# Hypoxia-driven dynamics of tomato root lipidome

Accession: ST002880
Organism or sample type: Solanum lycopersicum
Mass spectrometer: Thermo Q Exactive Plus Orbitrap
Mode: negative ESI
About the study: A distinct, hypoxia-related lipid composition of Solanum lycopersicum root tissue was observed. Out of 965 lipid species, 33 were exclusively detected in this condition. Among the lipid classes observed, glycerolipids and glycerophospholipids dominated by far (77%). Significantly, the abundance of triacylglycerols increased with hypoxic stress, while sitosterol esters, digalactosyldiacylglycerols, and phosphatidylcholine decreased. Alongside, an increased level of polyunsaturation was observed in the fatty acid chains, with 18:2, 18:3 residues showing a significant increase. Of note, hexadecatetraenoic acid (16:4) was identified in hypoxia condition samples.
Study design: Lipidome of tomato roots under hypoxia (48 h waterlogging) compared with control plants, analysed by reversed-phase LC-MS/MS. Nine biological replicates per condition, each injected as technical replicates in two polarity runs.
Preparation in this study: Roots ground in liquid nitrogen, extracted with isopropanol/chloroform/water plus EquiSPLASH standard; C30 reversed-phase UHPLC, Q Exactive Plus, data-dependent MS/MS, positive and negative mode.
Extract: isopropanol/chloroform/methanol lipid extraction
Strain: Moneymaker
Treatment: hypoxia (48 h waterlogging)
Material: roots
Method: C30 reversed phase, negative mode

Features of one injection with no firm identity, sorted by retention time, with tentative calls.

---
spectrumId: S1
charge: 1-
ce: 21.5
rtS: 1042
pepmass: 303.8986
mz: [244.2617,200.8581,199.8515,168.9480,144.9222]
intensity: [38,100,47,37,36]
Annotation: Likely inorganic or metal-containing ion.

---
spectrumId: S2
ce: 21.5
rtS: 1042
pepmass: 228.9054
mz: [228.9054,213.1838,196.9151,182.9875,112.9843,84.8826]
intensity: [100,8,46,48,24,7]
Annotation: Likely inorganic or metal-containing ion. The spectrum may be mixed.

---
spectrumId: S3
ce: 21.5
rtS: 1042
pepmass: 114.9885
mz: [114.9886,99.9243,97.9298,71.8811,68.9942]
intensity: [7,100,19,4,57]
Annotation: Likely inorganic or metal-containing ion. A better scan would help confirm this. The spectrum may be mixed.

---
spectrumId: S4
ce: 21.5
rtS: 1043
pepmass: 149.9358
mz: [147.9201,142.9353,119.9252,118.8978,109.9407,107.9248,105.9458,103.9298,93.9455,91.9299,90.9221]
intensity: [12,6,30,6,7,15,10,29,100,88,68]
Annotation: Likely inorganic or metal-containing ion.

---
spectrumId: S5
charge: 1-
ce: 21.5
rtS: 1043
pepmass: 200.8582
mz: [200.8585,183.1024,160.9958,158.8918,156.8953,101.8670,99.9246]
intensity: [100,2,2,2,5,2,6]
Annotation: Likely inorganic or metal-containing ion.

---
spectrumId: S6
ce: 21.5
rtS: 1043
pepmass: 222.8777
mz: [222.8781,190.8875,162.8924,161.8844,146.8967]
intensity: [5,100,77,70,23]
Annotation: Likely inorganic or metal-containing ion.

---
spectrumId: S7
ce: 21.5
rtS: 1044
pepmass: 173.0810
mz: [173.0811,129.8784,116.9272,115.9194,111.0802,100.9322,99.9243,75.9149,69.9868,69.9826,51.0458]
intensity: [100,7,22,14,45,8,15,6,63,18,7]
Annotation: Likely inorganic or metal-containing ion. A better scan would help confirm this.

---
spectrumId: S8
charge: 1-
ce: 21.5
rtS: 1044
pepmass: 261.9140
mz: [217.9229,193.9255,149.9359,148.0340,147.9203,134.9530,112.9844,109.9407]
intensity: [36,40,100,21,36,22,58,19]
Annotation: Likely inorganic or metal-containing ion.

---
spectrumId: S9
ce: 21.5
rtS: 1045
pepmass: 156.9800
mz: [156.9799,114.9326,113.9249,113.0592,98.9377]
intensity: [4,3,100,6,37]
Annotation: Likely inorganic or metal-containing ion.

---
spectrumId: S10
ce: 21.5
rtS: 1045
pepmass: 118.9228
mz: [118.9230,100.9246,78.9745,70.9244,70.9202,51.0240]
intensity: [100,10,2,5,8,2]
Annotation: Likely inorganic or metal-containing ion.

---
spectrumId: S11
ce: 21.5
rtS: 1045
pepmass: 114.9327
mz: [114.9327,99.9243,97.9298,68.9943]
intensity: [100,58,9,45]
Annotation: Likely inorganic or metal-containing ion. A better scan would help confirm this.

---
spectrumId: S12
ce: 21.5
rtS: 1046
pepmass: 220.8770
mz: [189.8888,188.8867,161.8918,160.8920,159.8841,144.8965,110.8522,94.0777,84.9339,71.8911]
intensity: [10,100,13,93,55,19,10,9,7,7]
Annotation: Likely inorganic or metal-containing ion.

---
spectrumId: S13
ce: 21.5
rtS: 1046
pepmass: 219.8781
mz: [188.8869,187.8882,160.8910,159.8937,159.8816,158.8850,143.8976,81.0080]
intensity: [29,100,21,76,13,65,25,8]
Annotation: Likely inorganic or metal-containing ion.

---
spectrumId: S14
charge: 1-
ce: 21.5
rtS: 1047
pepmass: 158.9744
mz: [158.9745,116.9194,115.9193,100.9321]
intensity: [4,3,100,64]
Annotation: Likely inorganic or metal-containing ion.

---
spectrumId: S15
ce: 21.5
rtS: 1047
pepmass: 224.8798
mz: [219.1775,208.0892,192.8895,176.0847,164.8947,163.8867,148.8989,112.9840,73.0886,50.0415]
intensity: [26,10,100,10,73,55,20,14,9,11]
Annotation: Likely inorganic or metal-containing ion.

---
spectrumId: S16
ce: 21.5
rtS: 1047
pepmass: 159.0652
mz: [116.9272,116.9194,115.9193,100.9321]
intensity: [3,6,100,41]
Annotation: Likely inorganic or metal-containing ion. The spectrum may be mixed.
